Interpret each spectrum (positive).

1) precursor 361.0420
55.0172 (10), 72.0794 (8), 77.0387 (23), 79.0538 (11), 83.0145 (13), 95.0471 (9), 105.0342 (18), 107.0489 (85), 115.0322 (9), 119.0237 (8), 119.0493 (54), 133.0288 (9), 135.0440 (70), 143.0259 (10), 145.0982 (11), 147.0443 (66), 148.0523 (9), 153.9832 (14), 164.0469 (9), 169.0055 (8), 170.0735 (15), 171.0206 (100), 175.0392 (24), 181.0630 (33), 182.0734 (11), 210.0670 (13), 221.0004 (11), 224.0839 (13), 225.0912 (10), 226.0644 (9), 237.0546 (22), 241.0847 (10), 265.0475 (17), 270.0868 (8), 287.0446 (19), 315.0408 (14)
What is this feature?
Probably not a sample metabolite as such: calcium adduct ion, CaC16H17O5S+. tR 4.8 min.

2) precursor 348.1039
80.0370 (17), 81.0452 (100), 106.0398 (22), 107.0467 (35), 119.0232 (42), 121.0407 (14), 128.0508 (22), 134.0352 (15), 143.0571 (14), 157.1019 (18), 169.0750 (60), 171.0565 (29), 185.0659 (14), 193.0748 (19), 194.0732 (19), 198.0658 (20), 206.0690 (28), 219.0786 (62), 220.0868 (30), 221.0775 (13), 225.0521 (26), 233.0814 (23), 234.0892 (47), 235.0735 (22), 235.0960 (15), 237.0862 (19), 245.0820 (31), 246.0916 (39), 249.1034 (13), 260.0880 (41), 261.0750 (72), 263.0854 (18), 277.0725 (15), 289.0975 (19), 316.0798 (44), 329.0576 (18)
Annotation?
Neutral losses: CH4O to 316.0798. Low-mass fragments fit 157.1019 C12H13+, 81.0452 C4H5N2+. tR 4.8 min.

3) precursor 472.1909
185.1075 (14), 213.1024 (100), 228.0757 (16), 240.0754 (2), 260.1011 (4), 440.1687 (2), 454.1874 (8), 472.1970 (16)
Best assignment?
Candidate ion formulas, none certain: C20H30N3O10+ 0.12. tR 4.9 min.

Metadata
Source: Penicillium atrosanguineum
Mass spectrometer: 6545 Q-TOF LC/MS
Preparation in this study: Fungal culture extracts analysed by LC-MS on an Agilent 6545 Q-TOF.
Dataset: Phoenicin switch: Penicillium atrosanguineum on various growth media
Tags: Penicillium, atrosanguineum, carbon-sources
